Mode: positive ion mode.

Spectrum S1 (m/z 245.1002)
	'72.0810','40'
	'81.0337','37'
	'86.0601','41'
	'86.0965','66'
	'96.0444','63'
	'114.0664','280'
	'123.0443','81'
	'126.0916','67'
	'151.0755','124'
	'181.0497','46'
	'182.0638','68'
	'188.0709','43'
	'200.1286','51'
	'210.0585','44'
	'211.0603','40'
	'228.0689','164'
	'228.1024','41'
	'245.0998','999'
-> Low-mass fragments fit 126.0916 C7H12NO+, 114.0664 C4H8N3O+, 96.0444 C5H6NO+, 86.0965 C5H12N+, 86.0601 C4H8NO+, 81.0337 C5H5O+, 72.0810 C4H10N+. Commonly read as 86.0965 (leucine or isoleucine immonium), though other structures fit. No confident formula. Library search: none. Retention time: 1.0 min.

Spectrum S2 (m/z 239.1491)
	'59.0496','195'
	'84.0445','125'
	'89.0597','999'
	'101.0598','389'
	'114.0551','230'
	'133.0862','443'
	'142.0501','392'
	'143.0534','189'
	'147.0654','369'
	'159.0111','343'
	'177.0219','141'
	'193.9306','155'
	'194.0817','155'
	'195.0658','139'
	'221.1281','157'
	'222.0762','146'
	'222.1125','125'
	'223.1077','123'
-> Ion C10H23O6+, likely [M+H]+ of C10H22O6; structure open. Some main peaks are unassigned, so the spectrum may be mixed. Retention time: 1.1 min.

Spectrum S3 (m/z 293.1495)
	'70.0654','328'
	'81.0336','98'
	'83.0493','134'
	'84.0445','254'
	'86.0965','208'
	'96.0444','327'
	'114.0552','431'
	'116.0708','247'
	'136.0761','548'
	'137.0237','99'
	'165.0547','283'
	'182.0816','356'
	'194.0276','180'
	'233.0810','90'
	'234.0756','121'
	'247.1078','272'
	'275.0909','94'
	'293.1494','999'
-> Tentative composition C15H21N2O4+. A better scan would help confirm this. Retention time: 1.4 min.
Fragment ions: 293.1494 precursor; 247.1078 C13H15N2O3+ (C2H6O lost); 234.0756 C12H12NO4+ (C3H9N lost); 233.0810 C13H13O4+ (C2H8N2 lost); 182.0816 C9H12NO3+; 165.0547 C9H9O3+; 137.0237 C7H5O3+; 136.0761 C8H10NO+; 116.0708 C5H10NO2+; 114.0552 C5H8NO2+; 96.0444 C5H6NO+; 86.0965 C5H12N+; 84.0445 C4H6NO+; 83.0493 C5H7O+; 81.0336 C5H5O+; 70.0654 C4H8N+

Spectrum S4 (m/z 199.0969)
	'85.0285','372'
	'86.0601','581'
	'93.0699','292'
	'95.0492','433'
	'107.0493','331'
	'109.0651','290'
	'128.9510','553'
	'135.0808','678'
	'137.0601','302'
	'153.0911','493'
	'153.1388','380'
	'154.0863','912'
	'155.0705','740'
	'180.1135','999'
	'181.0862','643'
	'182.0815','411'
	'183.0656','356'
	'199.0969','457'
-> Ion C10H15O4+, likely [M+H]+ of C10H14O4; structure open. Retention time: 1.1 min.
Fragment ions: 199.0969 precursor; 183.0656 C9H11O4+ (CH4 lost); 181.0862 C10H13O3+ (H2O lost); 155.0705 C8H11O3+ (C2H4O lost); 153.0911 C9H13O2+ (CH2O2 lost); 137.0601 C8H9O2+ (C2H6O2 lost); 135.0808 C9H11O+ (CH2O2 + H2O lost); 109.0651 C7H9O+ (C3H6O3 lost); 107.0493 C7H7O+ (C3H8O3 lost); 95.0492 C6H7O+; 93.0699 C7H9+; 85.0285 C4H5O2+

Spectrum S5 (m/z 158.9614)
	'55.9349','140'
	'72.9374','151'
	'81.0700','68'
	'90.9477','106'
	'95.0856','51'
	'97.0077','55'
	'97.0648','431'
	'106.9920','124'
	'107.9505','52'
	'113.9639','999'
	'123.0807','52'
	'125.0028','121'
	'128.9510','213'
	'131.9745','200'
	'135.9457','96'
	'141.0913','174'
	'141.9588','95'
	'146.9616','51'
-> Reads as inorganic or metal-containing ion. Retention time: 1.3 min.

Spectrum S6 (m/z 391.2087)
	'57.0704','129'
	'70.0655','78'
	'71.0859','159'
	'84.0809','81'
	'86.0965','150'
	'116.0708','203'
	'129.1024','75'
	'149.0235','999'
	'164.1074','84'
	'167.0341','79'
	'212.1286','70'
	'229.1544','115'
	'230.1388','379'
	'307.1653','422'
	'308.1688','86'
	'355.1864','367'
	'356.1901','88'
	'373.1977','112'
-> Ion C17H31N2O8+, likely [M+H]+ of C17H30N2O8; structure open. Class: Carboxylic acids and derivatives. A better scan would help confirm this. Retention time: 1.4 min.
Fragment ions: 373.1977 C17H29N2O7+ (H2O lost); 355.1864 C17H27N2O6+ (2 H2O lost); 307.1653 C16H23N2O4+ (CH8O4 lost); 230.1388 C11H20NO4+; 229.1544 C11H21N2O3+; 212.1286 C11H18NO3+; 167.0341 C8H7O4+; 164.1074 C10H14NO+; 149.0235 C8H5O3+; 129.1024 C6H13N2O+; 116.0708 C5H10NO2+; 86.0965 C5H12N+; 84.0809 C5H10N+; 71.0859 C5H11+; 70.0655 C4H8N+; 57.0704 C4H9+
Possible structures for C17H30N2O8 [M+H]+ (probability): CC(C)CC(NCC(=O)C(O)C(O)C(O)CO)C(=O)N1CCCC1C(=O)O (in silico), p=0.12; something else, p=0.88

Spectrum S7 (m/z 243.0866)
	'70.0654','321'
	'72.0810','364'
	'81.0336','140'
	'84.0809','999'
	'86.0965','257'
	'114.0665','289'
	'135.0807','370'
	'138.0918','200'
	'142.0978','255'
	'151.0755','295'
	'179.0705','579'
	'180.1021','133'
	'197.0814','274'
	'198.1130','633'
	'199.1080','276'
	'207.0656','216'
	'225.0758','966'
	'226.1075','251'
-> Mass differences fit H2O to 225.0758, 2 H2O to 207.0656, CH2O2 to 197.0814, CH2O2 + H2O to 179.0705. Low-mass fragments fit 138.0918 C8H12NO+, 135.0807 C9H11O+, 114.0665 C4H8N3O+, 84.0809 C5H10N+, 81.0336 C5H5O+, 72.0810 C4H10N+, 70.0654 C4H8N+. Commonly read as 84.0809 (lysine or pipecolate immonium), 70.0654 (proline immonium), though other structures fit. No confident formula. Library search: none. Retention time: 1.1 min.

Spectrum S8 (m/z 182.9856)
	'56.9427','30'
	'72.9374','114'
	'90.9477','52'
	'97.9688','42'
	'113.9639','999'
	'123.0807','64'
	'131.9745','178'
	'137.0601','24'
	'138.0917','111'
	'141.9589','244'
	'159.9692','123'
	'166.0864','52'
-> Reads as inorganic or metal-containing ion. Retention time: 1.3 min.

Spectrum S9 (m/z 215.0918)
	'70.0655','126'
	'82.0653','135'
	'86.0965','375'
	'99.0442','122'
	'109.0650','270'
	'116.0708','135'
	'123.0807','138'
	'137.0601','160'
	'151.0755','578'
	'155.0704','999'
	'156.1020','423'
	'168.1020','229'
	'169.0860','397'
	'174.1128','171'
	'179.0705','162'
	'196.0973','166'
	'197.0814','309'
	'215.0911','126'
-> Mass differences fit H2O to 197.0814, CH2O2 to 169.0860, C2H4O2 to 155.0704, CH2O2 + H2O to 151.0755. Low-mass fragments fit 155.0704 C8H11O3+, 137.0601 C8H9O2+, 123.0807 C8H11O+, 109.0650 C7H9O+, 99.0442 C5H7O2+, 82.0653 C5H8N+, 70.0655 C4H8N+. No confident formula. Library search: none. Retention time: 1.3 min.

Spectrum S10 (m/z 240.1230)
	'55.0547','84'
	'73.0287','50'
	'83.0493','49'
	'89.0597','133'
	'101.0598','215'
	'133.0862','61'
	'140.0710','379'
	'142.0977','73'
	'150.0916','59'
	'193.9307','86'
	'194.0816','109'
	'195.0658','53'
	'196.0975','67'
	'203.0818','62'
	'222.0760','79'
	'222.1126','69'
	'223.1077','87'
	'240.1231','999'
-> Ion C12H18NO4+, likely [M+H]+ of C12H17NO4; structure open. Retention time: 1.2 min.
Fragment ions: 240.1231 precursor; 222.1126 C12H16NO3+ (H2O lost); 196.0975 C10H14NO3+ (C2H4O lost); 195.0658 C10H11O4+ (C2H7N lost); 194.0816 C10H12NO3+ (C2H6O lost); 150.0916 C9H12NO+ (C3H6O3 lost); 140.0710 C7H10NO2+; 133.0862 C6H13O3+; 101.0598 C5H9O2+; 89.0597 C4H9O2+; 83.0493 C5H7O+; 73.0287 C3H5O2+; 55.0547 C4H7+

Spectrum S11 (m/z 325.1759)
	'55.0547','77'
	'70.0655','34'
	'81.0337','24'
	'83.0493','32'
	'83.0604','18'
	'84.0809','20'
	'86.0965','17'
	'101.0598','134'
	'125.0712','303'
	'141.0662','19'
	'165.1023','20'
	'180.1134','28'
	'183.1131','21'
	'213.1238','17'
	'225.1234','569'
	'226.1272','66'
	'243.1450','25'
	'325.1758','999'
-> Ion C16H25N2O5+, likely [M+H]+ of C16H24N2O5; structure open. A better scan would help confirm this. Retention time: 1.4 min.
Fragment ions: 325.1758 precursor; 225.1234 C11H17N2O3+; 125.0712 C6H9N2O+; 101.0598 C5H9O2+; 83.0493 C5H7O+; 81.0337 C5H5O+; 70.0655 C4H8N+; 55.0547 C4H7+

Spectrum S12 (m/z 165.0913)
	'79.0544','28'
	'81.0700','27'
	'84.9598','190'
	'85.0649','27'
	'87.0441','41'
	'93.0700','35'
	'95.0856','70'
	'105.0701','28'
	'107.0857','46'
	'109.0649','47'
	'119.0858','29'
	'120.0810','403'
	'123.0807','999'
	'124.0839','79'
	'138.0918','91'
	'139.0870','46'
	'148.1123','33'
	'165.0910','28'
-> Mass differences fit C2H2O to 123.0807. Low-mass fragments fit 123.0807 C8H11O+, 120.0810 C8H10N+, 95.0856 C7H11+. Commonly read as 120.0810 (phenylalanine immonium), though other structures fit. No confident formula. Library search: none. Retention time: 1.3 min.

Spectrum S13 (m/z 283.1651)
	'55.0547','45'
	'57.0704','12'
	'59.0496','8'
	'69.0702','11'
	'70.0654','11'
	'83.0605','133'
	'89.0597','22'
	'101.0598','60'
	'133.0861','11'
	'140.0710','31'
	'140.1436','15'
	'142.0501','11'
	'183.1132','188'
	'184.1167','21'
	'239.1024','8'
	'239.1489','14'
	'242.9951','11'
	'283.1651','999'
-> Tentative composition C14H23N2O4+. This ion alone may not settle the call. Retention time: 1.1 min.
Fragment ions: 283.1651 precursor; 239.1024 C11H15N2O4+ (C3H8 lost); 183.1132 C9H15N2O2+; 142.0501 C6H8NO3+; 140.1436 C9H18N+; 140.0710 C7H10NO2+; 101.0598 C5H9O2+; 83.0605 C4H7N2+; 70.0654 C4H8N+; 69.0702 C5H9+; 59.0496 C3H7O+; 57.0704 C4H9+; 55.0547 C4H7+

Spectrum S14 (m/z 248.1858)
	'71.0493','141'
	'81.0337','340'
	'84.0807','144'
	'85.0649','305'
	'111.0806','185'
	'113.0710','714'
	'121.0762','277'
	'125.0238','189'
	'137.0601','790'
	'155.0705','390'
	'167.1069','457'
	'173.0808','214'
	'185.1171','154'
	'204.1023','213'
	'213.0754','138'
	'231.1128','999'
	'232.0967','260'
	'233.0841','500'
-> Tentative composition C12H26NO4+. A better scan would help confirm this. Some main peaks are unassigned, so the spectrum may be mixed. Retention time: 1.3 min.

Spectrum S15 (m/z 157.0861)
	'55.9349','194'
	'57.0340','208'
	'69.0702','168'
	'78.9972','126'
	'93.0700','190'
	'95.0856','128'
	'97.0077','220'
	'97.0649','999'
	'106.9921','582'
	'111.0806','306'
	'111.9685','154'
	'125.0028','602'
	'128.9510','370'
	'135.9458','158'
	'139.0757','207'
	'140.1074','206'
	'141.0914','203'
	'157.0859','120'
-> Ion C8H13O3+, likely [M+H]+ of C8H12O3; structure open. Some main peaks are unassigned, so the spectrum may be mixed. Retention time: 1.3 min.

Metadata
Organism or sample type: Homo sapiens
MS platform: Q Exactive
Study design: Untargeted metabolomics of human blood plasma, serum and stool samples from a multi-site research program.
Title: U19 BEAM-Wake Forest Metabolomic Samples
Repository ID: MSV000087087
